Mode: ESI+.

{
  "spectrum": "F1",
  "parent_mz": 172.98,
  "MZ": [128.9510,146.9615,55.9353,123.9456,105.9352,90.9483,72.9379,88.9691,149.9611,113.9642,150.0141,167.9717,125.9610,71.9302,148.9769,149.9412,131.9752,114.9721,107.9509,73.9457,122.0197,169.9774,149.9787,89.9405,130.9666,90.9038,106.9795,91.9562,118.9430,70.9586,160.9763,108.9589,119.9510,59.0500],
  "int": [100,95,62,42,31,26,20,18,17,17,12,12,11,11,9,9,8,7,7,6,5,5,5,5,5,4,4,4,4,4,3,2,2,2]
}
Reads as inorganic or metal-containing ion. It comes off at 3.0 min.

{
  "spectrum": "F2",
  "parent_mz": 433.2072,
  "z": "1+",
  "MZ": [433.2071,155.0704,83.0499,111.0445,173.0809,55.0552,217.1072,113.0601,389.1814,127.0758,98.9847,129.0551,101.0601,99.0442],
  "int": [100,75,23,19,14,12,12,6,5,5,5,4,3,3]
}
Small ions: 155.0704 C8H11O3+, 127.0758 C7H11O2+, 113.0601 C6H9O2+, 111.0445 C6H7O2+. No formula scored well. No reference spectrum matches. It comes off at 3.1 min.

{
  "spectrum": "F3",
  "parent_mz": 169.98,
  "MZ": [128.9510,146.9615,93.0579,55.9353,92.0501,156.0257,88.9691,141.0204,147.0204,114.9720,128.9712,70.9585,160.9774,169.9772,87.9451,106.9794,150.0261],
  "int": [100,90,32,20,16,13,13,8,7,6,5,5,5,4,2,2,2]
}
Reads as inorganic or metal-containing ion. It comes off at 3.1 min.

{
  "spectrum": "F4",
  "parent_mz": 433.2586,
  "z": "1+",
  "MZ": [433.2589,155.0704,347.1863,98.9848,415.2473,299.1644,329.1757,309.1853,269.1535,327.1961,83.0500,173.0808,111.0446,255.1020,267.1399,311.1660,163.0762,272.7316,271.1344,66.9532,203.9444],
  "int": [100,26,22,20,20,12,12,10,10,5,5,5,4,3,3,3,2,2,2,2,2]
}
Small ions: 155.0704 C8H11O3+, 111.0446 C6H7O2+. No formula scored well. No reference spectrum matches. It comes off at 3.2 min.

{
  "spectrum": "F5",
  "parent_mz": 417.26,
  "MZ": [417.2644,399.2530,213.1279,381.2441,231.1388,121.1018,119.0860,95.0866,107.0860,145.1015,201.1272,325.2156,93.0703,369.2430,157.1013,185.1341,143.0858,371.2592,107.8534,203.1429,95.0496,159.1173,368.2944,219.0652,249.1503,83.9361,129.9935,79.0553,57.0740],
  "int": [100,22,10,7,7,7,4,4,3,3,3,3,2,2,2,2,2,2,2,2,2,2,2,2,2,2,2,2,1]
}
Small ions: 159.1173 C12H15+, 157.1013 C12H13+, 145.1015 C11H13+, 143.0858 C11H11+, 121.1018 C9H13+, 119.0860 C9H11+, 107.0860 C8H11+, 95.0496 C6H7O+, 93.0703 C7H9+. No formula scored well. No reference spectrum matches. It comes off at 3.1 min.

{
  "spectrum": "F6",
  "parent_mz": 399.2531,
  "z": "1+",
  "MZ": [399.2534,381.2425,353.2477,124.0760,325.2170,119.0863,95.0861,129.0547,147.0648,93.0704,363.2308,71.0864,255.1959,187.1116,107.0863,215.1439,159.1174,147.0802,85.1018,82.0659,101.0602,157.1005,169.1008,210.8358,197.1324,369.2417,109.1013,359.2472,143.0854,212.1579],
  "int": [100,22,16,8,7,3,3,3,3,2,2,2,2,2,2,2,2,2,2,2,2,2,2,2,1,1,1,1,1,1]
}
Small ions: 159.1174 C12H15+, 143.0854 C11H11+, 129.0547 C6H9O3+, 124.0760 C7H10NO+, 109.1013 C8H13+, 101.0602 C5H9O2+, 95.0861 C7H11+, 93.0704 C7H9+, 85.1018 C6H13+. No formula scored well. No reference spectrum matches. It comes off at 3.2 min.

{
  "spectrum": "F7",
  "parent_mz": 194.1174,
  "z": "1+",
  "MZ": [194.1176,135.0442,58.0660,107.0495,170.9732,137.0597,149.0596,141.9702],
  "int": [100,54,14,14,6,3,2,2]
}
Small ions: 107.0495 C7H7O+. No formula scored well. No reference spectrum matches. It comes off at 3.2 min.

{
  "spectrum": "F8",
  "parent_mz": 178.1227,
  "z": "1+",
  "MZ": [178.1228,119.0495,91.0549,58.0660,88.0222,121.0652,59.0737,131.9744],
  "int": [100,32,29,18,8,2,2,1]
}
Small ions: 121.0652 C8H9O+, 91.0549 C7H7+. Possible markers: 91.0549 (benzyl or tropylium). No formula scored well. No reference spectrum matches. It comes off at 3.1 min.

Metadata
Species: Alternaria alternata
MS platform: Q Exactive Plus
Preparation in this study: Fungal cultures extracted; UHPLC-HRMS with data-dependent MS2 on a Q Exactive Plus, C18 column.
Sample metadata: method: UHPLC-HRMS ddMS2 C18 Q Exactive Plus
Project: environmental fungi dataset 01
